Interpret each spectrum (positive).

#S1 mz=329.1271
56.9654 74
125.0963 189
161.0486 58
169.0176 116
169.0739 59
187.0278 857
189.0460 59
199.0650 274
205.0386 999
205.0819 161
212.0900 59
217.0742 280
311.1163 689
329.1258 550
Precursor loses H2O to 311.1163. By mass alone: 125.0963 C8H13O+. Formula: undetermined. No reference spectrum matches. Elutes at 44 s.

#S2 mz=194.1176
58.0657 113 C3H8N+
107.0493 22 C7H7O+
118.0463 29
130.0403 20
135.0442 438 C8H7O2+
148.0759 19 C9H10NO+
162.0805 12
170.0412 12
170.9136 14
171.0858 15
176.0705 16
176.1066 16
188.9249 44
194.1178 999 precursor
Ion formula C11H16NO2+; adduct and structure open. A better scan would help confirm this. Elutes at 46 s.

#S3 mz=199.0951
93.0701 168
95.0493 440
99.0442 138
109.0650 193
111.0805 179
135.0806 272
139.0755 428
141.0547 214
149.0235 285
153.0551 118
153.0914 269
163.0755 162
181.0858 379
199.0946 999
Precursor loses H2O to 181.0858. By mass alone: 153.0914 C9H13O2+, 153.0551 C8H9O3+, 141.0547 C7H9O3+, 139.0755 C8H11O2+, 135.0806 C9H11O+, 111.0805 C7H11O+, 109.0650 C7H9O+, 99.0442 C5H7O2+, 95.0493 C6H7O+, 93.0701 C7H9+. Formula: undetermined. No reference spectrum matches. Elutes at 39 s.

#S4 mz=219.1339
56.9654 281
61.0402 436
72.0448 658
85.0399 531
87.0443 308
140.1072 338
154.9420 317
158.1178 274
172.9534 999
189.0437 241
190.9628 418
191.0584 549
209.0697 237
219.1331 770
Likely formula C9H18N2O4 ([M+H]+, ion C9H19N2O4+). Elutes at 42 s.

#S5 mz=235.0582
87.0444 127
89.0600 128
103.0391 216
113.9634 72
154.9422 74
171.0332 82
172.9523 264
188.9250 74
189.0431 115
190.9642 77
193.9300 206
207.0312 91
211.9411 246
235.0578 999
By mass alone: 103.0391 C4H7O3+, 89.0600 C4H9O2+, 87.0444 C4H7O2+. Often a marker: 89.0600 (polyethylene glycol unit); isomers are possible. Formula: undetermined. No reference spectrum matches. Elutes at 41 s.

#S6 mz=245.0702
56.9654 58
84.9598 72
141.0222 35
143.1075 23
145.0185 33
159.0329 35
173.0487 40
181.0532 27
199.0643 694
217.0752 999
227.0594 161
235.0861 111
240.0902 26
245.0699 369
Likely metal adduct ion. Elutes at 42 s.

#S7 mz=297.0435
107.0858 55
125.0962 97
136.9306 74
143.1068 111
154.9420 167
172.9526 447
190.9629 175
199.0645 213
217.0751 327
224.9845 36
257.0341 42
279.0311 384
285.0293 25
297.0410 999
By mass alone: 107.0858 C8H11+. Formula: undetermined. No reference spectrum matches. Elutes at 43 s.

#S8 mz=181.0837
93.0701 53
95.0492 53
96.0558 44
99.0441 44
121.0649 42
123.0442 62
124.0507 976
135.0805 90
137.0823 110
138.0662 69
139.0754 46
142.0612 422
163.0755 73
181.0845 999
Ion formula C8H14NaO3+; adduct and structure open. Another ion of the same compound would help confirm this. Elutes at 54 s.

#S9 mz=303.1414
102.0913 34
123.0442 171 C7H7O2+
125.0963 41 C8H13O+
137.0598 97 C8H9O2+
139.0390 101 C7H7O3+
147.0443 111 C9H7O2+
151.0393 453 C8H7O3+
163.0399 38
165.0545 64 C9H9O3+
181.0500 68
183.1005 44
193.0494 46
207.0652 34
303.1416 999 precursor
Ion formula probably C12H24NaO7+. Another ion of the same compound would help confirm this. Elutes at 48 s.

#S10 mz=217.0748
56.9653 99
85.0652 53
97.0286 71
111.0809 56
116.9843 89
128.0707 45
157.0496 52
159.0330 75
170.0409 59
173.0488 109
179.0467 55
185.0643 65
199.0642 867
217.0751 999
Likely metal adduct ion. Elutes at 46 s.

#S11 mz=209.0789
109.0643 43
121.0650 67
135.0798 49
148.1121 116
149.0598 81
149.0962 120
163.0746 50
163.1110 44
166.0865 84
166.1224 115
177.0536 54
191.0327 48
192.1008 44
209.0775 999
Precursor loses CH4O to 177.0536, CH2O2 to 163.0746. Formula: undetermined. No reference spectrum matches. Elutes at 38 s.

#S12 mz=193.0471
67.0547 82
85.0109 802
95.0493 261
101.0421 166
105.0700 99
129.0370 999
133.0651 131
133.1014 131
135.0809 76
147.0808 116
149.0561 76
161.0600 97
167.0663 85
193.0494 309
Ion formula C8H10NaO4+; adduct and structure open. Another ion of the same compound would help confirm this. Much of the strong signal is not assigned to this ion. Elutes at 48 s.

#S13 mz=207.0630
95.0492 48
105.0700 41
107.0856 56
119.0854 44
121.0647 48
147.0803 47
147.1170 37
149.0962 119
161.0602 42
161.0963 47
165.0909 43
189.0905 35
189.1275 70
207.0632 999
Ion formula C9H12NaO4+; adduct and structure open. Another ion of the same compound would help confirm this. Elutes at 46 s.

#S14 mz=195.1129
70.0655 349 C4H8N+
89.0599 128
98.0602 98 C5H8NO+
107.0856 39 C8H11+
133.0860 28
135.0443 39 C8H7O2+
135.0805 55 C9H11O+
149.0964 45
153.0549 29
165.0549 31
172.9536 71
177.0897 27
190.9628 27
195.1131 999 precursor
Likely formula C10H14N2O2 ([M+H]+, ion C10H15N2O2+). Elutes at 39 s.
Candidates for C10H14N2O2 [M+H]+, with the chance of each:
- O=C1C2CCCN2C(=O)C2CCCN12: 0.41
- C=CCC1NC(=O)C2CCCN2C1=O: 0.06
- something else: 0.53

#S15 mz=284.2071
89.0599 708 C4H9O2+
133.0861 632 C6H13O3+
151.0964 59 C6H15O4+
169.0736 180
177.1125 104
180.0658 300
195.1235 39
224.1290 24
226.0717 158
239.1493 999 C10H23O6+
[M+NH4]+ of C12H26O6; best candidate, uncertain: 3,6,9,12,15-Pentaoxaheptadecan-1-ol, CCOCCOCCOCCOCCOCCO. Elutes at 40 s.
Candidates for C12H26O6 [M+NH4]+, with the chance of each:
- 3,6,9,12,15-Pentaoxaheptadecan-1-ol, CCOCCOCCOCCOCCOCCO: 0.52
- something else: 0.48

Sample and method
Source: Homo sapiens
Acquired on: Q Exactive
Sample metadata: method: C18 reverse phase, positive ESI, Q Exactive; time: day 22; treatment: bacteriophage therapy with antibiotics; material: saliva swab; extract: methanol-water (4:1); clinical group: Staphylococcus aureus device infection
Project: Bacteriophage
Accession: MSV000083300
